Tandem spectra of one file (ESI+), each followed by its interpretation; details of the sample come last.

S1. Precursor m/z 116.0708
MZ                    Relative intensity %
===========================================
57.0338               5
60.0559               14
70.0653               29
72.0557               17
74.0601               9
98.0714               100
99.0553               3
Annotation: Composition C5H10NO2+; not identified further. The spectrum may be mixed. tR 6.1 min. Collision energy 30.

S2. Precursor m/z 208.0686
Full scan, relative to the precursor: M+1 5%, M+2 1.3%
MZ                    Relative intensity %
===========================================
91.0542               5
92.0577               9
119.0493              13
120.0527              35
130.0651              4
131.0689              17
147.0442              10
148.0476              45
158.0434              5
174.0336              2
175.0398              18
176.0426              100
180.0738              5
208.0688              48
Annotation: Composition C11H11O4+; not identified further. What was isolated is the M+1 isotope of that ion. tR 6.0 min. Collision energy 30.

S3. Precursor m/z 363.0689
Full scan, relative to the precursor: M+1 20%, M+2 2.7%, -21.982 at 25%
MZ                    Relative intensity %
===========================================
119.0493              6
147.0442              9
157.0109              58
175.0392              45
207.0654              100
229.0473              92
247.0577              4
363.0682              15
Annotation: Likely Sinapoyl malate, COc1cc(C=CC(=O)OC(CC(=O)O)C(=O)O)cc(OC)c1O (C15H16O9, [M+Na]+). Class: Cinnamic acids and derivatives. Confidence 0.83. tR 6.1 min. Collision energy 30.
Peak formulas, by exact mass: m/z 119.0493 C8H7O+ | m/z 147.0442 C9H7O2+ coumaroyl acylium | m/z 157.0109 C4H6NaO5+ | m/z 175.0392 C10H7O3+ loss of C5H9NaO6 | m/z 207.0654 C11H11O4+ (piece *C(=O)C=Cc1cc(OC)c(O)c(OC)c1) | m/z 229.0473 C11H10NaO4+ loss of C4H6O5 | m/z 363.0682 C15H16NaO9+ precursor
Chance of each structure for C15H16O9 [M+Na]+: 0.83 Sinapoyl malate, COc1cc(C=CC(=O)OC(CC(=O)O)C(=O)O)cc(OC)c1O | 0.17 none of these

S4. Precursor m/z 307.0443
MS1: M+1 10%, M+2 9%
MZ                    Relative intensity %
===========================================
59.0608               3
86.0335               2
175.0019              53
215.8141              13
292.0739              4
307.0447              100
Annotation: [M+K]+ of C10H12N4O5; a weak lead is Inosine, O=c1nc[nH]c2c1ncn2C1OC(CO)C(O)C1O or something close to it. Confidence 0.52. tR 6.2 min. Collision energy 30.
Peak formulas, by exact mass: m/z 59.0608 C2H7N2+ | m/z 175.0019 C5H4KN4O+ loss of C5H8O4 | m/z 307.0447 C10H12KN4O5+ precursor
Chance of each structure for C10H12N4O5 [M+K]+: 0.36 Inosine, O=c1nc[nH]c2c1ncn2C1OC(CO)C(O)C1O | 0.64 none of these

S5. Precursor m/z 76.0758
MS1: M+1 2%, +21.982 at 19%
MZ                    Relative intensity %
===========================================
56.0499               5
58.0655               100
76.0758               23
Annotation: Likely N-Methylethanolamine, CNCCO (C3H9NO, [M+H]+). Confidence 0.74. tR 6.3 min. Collision energy 30.
Peak formulas, by exact mass: m/z 58.0655 C3H8N+ loss of H2O | m/z 76.0758 C3H10NO+ precursor
Chance of each structure for C3H9NO [M+H]+: 0.74 N-Methylethanolamine, CNCCO | 0.04 Trimethylamine N-oxide, C[N+](C)(C)[O-] | 0.22 none of these

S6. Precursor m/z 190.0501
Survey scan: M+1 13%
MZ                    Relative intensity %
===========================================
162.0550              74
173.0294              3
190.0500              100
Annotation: Tentatively Kynurenic acid, O=C(O)c1cc(=O)c2ccccc2[nH]1 (C10H7NO3, [M+H]+). Confidence 0.52. tR 6.1 min. Collision energy 30.
Peak formulas, by exact mass: m/z 162.0550 C9H8NO2+ loss of CO | m/z 190.0500 C10H8NO3+ precursor
Chance of each structure for C10H7NO3 [M+H]+: 0.52 Kynurenic acid, O=C(O)c1cc(=O)c2ccccc2[nH]1 | 0.10 8-hydroxy-2-quinolinecarboxylic acid, O=C(O)c1ccc2cccc(O)c2n1 | 0.38 none of these

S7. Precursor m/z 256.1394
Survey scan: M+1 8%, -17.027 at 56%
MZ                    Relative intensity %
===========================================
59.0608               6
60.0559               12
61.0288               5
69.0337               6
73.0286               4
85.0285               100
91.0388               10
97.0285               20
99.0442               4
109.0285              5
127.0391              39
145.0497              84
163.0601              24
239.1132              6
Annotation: [M+NH4]+ of C9H18O7; a weak lead is 2-Hydroxypropyl beta-D-glucopyranoside, CC(O)COC1OC(CO)C(O)C(O)C1O or something close to it. Confidence 0.54. tR 6.3 min. Collision energy 30.
Peak formulas, by exact mass: m/z 61.0288 C2H5O2+ loss of C7H17NO5 | m/z 69.0337 C4H5O+ loss of C5H17NO6 | m/z 85.0285 C4H5O2+ loss of C5H17NO5 | m/z 91.0388 C3H7O3+ loss of C6H15NO4 | m/z 97.0285 C5H5O2+ loss of C4H17NO5 | m/z 109.0285 C6H5O2+ loss of C3H17NO5 | m/z 127.0391 C6H7O3+ loss of C3H15NO4 | m/z 145.0497 C6H9O4+ loss of C3H13NO3 | m/z 163.0601 C6H11O5+ loss of C3H11NO2 | m/z 239.1132 C9H19O7+ loss of NH3
Chance of each structure for C9H18O7 [M+NH4]+: 0.24 2-Hydroxypropyl beta-D-glucopyranoside, CC(O)COC1OC(CO)C(O)C(O)C1O | 0.76 none of these

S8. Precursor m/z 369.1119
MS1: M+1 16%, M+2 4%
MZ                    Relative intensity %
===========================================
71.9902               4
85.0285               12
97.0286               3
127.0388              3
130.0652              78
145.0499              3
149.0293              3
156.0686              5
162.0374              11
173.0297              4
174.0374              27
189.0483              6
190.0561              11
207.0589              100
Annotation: Likely 3-Indolylmethyldesulfoglucosinolate, OCC1OC(SC(Cc2c[nH]c3ccccc23)=NO)C(O)C(O)C1O (C16H20N2O6S, [M+H]+). Confidence 0.78. tR 6.0 min. Collision energy 30.
Peak formulas, by exact mass: m/z 85.0285 C4H5O2+ | m/z 130.0652 C9H8N+ indolylmethyl (quinolinium) | m/z 162.0374 C9H8NS+ | m/z 174.0374 C10H8NS+ loss of C6H13NO6 | m/z 189.0483 C10H9N2S+ loss of C6H12O6 | m/z 190.0561 C10H10N2S+• | m/z 207.0589 C10H11N2OS+ (piece *SC(Cc1c[nH]c2ccccc12)=NO)
Chance of each structure for C16H20N2O6S [M+H]+: 0.78 3-Indolylmethyldesulfoglucosinolate, OCC1OC(SC(Cc2c[nH]c3ccccc23)=NO)C(O)C(O)C1O | 0.22 none of these

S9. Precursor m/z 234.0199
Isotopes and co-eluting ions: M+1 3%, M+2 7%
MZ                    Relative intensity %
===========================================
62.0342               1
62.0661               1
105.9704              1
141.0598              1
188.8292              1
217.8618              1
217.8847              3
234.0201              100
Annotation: Best ion formula, uncertain: C6H13KNO4S+. Another ion of the same compound would help confirm this. tR 6.2 min. Collision energy 30.

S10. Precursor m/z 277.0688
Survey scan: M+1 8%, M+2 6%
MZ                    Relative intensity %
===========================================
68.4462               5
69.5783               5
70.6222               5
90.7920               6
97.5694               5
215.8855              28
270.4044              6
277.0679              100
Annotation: Composition C9H18KO7+; not identified further. Another ion of the same compound would help confirm this. tR 6.2 min. Collision energy 30.

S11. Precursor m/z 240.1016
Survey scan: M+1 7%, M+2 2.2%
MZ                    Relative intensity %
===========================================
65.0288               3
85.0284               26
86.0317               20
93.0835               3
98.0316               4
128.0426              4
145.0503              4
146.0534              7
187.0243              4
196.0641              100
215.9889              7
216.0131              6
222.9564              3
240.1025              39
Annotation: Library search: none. Tentative formulas, best first: C7H18N3O4S+ 0.24. tR 6.2 min. Collision energy 30.

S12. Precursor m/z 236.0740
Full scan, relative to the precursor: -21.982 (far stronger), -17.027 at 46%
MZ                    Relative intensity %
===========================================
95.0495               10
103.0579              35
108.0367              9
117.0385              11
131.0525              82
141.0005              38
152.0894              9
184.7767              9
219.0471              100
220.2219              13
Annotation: Best ion formula, uncertain: C12H14NO2S+. Confidence 0.74. tR 6.1 min. Collision energy 30.
Peak formulas, by exact mass: m/z 95.0495 C6H7O+ loss of C6H7NOS | m/z 131.0525 C6H11OS+ loss of C6H3NO | m/z 141.0005 C6H5O2S+ loss of C6H9N | m/z 219.0471 C12H11O2S+ loss of NH3

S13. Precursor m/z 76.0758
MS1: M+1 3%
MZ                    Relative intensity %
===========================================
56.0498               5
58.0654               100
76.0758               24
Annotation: Likely N-Methylethanolamine, CNCCO (C3H9NO, [M+H]+). Confidence 0.74. tR 6.2 min. Collision energy 30.
Peak formulas, by exact mass: m/z 58.0654 C3H8N+ loss of H2O | m/z 76.0758 C3H10NO+ precursor
Chance of each structure for C3H9NO [M+H]+: 0.74 N-Methylethanolamine, CNCCO | 0.04 Trimethylamine N-oxide, C[N+](C)(C)[O-] | 0.22 none of these

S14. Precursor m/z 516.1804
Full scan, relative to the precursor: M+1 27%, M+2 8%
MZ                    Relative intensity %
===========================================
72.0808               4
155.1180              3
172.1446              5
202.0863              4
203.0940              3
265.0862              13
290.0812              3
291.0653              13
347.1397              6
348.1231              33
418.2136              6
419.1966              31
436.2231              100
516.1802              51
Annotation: [M+H]+ of C25H29N3O7S; a weak lead is cadabicine sulfate, O=C1C=Cc2ccc(OS(=O)(=O)O)c(c2)Oc2ccc(cc2)C=CC(=O)NCCCNCCCCN1 or something close to it. Confidence 0.52. tR 6.1 min. Collision energy 30.
Peak formulas, by exact mass: m/z 172.1446 C8H18N3O+ | m/z 347.1397 C21H19N2O3+ loss of C4H11NO4S | m/z 418.2136 C25H28N3O3+ loss of H2O4S | m/z 419.1966 C25H27N2O4+ loss of H3NO3S | m/z 436.2231 C25H30N3O4+ loss of SO3 | m/z 516.1802 C25H30N3O7S+ precursor
Chance of each structure for C25H29N3O7S [M+H]+: 0.33 cadabicine sulfate, O=C1C=Cc2ccc(OS(=O)(=O)O)c(c2)Oc2ccc(cc2)C=CC(=O)NCCCNCCCCN1 | 0.05 O=C1C=Cc2ccc(cc2)Oc2cc(ccc2OS(=O)(=O)O)C=CC(=O)NCCCNCCCCN1 (in silico) | 0.62 none of these

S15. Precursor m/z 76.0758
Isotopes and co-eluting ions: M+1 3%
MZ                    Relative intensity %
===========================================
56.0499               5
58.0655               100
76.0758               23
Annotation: Likely N-Methylethanolamine, CNCCO (C3H9NO, [M+H]+). Confidence 0.74. tR 6.2 min. Collision energy 30.
Peak formulas, by exact mass: m/z 58.0655 C3H8N+ loss of H2O | m/z 76.0758 C3H10NO+ precursor
Chance of each structure for C3H9NO [M+H]+: 0.74 N-Methylethanolamine, CNCCO | 0.04 Trimethylamine N-oxide, C[N+](C)(C)[O-] | 0.22 none of these

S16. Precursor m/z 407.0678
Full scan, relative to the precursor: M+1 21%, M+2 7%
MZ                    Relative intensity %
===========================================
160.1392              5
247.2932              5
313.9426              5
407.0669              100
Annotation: Composition C16H20KN2O6S+; not identified further. Another ion of the same compound would help confirm this. tR 6.1 min. Collision energy 30.

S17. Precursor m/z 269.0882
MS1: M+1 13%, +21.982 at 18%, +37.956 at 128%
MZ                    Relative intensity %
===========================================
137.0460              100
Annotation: Ion C10H13N4O5+, likely [M+H]+ of C10H12N4O5; structure open. This scan alone may not settle the call. Confidence 0.73. tR 6.2 min. Collision energy 30.
Peak formulas, by exact mass: m/z 137.0460 C5H5N4O+ loss of C5H8O4
Chance of each structure for C10H12N4O5 [M+H]+: 0.32 Inosine, O=c1nc[nH]c2c1ncn2C1OC(CO)C(O)C1O | 0.09 Allopurinol riboside, OCC1OC(n2ncc3c(O)ncnc32)C(O)C1O | 0.59 none of these

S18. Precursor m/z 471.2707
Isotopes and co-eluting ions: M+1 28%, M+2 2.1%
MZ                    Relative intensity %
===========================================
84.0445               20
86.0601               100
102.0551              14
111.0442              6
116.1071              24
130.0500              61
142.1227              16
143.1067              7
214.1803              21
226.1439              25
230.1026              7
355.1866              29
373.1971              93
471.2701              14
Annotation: Ion C23H39N2O8+, likely [M+H]+ of C23H38N2O8; structure open. Confidence 0.80. tR 6.1 min. Collision energy 30.
Peak formulas, by exact mass: m/z 84.0445 C4H6NO+ | m/z 86.0601 C4H8NO+ | m/z 102.0551 C4H8NO2+ | m/z 111.0442 C6H7O2+ | m/z 116.1071 C6H14NO+ | m/z 130.0500 C5H8NO3+ | m/z 142.1227 C8H16NO+ | m/z 143.1067 C8H15O2+ | m/z 214.1803 C12H24NO2+ | m/z 226.1439 C12H20NO3+ | m/z 230.1026 C10H16NO5+ | m/z 355.1866 C17H27N2O6+ loss of C6H12O2 | m/z 373.1971 C17H29N2O7+ loss of C6H10O | m/z 471.2701 C23H39N2O8+ precursor

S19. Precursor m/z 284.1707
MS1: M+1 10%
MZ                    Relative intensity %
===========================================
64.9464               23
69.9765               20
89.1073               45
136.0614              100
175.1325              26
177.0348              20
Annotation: Best ion formula, uncertain: C11H26NO7+. Confidence 0.51. tR 6.3 min. Collision energy 30.
Peak formulas, by exact mass: m/z 136.0614 C4H10NO4+ loss of C7H16O3 | m/z 175.1325 C9H19O3+ loss of C2H7NO4

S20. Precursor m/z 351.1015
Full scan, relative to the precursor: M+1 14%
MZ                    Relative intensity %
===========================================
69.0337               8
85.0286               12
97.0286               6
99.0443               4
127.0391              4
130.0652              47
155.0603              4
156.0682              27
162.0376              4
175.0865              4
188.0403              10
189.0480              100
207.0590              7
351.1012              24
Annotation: Ion C16H19N2O5S+, likely [M+H]+ of C16H18N2O5S; structure open. This scan alone may not settle the call. Confidence 0.70. tR 6.0 min. Collision energy 30.
Peak formulas, by exact mass: m/z 69.0337 C4H5O+ | m/z 85.0286 C4H5O2+ | m/z 97.0286 C5H5O2+ | m/z 130.0652 C9H8N+ | m/z 155.0603 C10H7N2+ loss of C6H12O5S | m/z 156.0682 C10H8N2+• | m/z 162.0376 C9H8NS+ loss of C7H11NO5 | m/z 188.0403 C10H8N2S+• | m/z 189.0480 C10H9N2S+ loss of C6H10O5 | m/z 207.0590 C10H11N2OS+ loss of C6H8O4 | m/z 351.1012 C16H19N2O5S+ precursor

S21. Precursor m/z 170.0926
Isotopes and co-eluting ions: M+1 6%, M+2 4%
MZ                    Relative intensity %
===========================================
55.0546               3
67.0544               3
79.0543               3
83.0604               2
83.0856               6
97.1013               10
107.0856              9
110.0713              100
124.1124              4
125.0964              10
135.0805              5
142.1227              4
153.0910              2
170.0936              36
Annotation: Likely Histidine methyl ester, COC(=O)C(N)Cc1c[nH]cn1 (C7H11N3O2, [M+H]+). Confidence 0.78. tR 6.1 min. Collision energy 30.
Peak formulas, by exact mass: m/z 83.0856 C6H11+ loss of CHN3O2 | m/z 110.0713 C5H8N3+ histidine immonium | m/z 170.0936 C7H12N3O2+ precursor
Chance of each structure for C7H11N3O2 [M+H]+: 0.78 Histidine methyl ester, COC(=O)C(N)Cc1c[nH]cn1 | 0.22 none of these

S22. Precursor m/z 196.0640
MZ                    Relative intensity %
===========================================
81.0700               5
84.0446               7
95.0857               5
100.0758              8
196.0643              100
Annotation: Likely MES, O=S(=O)(O)CCN1CCOCC1 or a close isomer (C6H13NO4S, [M+H]+). Confidence 0.88. The spectrum may be mixed. tR 6.2 min. Collision energy 30.
Peak formulas, by exact mass: m/z 81.0700 C6H9+ loss of H5NO4S | m/z 84.0446 C4H6NO+ loss of C2H8O3S | m/z 100.0758 C5H10NO+ loss of CH4O3S | m/z 196.0643 C6H14NO4S+ precursor
Chance of each structure for C6H13NO4S [M+H]+: 0.47 MES, O=S(=O)(O)CCN1CCOCC1 | 0.53 none of these

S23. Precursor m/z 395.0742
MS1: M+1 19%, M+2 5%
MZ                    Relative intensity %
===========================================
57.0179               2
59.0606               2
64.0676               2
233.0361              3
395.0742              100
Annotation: Composition C16H20KO9+; not identified further. Another ion of the same compound would help confirm this. tR 6.2 min. Collision energy 30.

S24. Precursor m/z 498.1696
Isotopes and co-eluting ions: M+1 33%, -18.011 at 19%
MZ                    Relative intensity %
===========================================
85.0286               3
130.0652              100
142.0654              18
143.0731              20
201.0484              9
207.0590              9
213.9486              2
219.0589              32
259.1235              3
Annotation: Best ion formula, uncertain: C25H28N3O6S+. Confidence 0.77. tR 6.0 min. Collision energy 30.
Peak formulas, by exact mass: m/z 130.0652 C9H8N+ | m/z 142.0654 C10H8N+ | m/z 143.0731 C10H9N+• | m/z 201.0484 C11H9N2S+ | m/z 207.0590 C10H11N2OS+ | m/z 219.0589 C11H11N2OS+

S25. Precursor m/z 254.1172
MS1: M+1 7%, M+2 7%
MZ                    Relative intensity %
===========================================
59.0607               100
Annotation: Best ion formula, uncertain: C8H20N3O4S+. This scan alone may not settle the call. Confidence 0.79. tR 6.3 min. Collision energy 30.
Peak formulas, by exact mass: m/z 59.0607 C2H7N2+ loss of C6H13NO4S

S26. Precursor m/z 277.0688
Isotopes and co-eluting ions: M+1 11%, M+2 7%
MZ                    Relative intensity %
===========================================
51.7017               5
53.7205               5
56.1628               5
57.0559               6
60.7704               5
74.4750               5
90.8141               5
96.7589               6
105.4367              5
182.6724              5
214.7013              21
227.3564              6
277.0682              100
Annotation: Composition C9H18KO7+; not identified further. Another ion of the same compound would help confirm this. tR 6.3 min. Collision energy 30.

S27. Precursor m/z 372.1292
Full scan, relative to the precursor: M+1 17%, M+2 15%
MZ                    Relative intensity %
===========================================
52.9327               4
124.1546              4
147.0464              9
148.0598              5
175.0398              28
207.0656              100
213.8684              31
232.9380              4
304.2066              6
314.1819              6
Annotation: Best ion formula, uncertain: C16H22NO9+. This scan alone may not settle the call. Confidence 0.88. tR 6.2 min. Collision energy 30.
Peak formulas, by exact mass: m/z 175.0398 C10H7O3+ loss of C6H15NO6 | m/z 207.0656 C11H11O4+ loss of C5H11NO5

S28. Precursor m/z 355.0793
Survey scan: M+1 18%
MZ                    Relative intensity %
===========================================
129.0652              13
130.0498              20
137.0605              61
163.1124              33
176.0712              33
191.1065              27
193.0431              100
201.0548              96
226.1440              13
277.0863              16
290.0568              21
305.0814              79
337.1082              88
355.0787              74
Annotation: Composition C14H20KO8+; not identified further. Another ion of the same compound would help confirm this. tR 6.1 min. Collision energy 30.

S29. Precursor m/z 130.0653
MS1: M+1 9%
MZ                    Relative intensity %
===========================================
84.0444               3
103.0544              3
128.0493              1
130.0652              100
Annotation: Composition C9H8N+; not identified further. tR 6.0 min. Collision energy 30.

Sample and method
Sample origin: Arabidopsis thaliana
Acquired on: Thermo Q Exactive HF hybrid Orbitrap
Sample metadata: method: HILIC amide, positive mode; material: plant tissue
Data set: Arabidopsis Nit1 knockout metabolomics
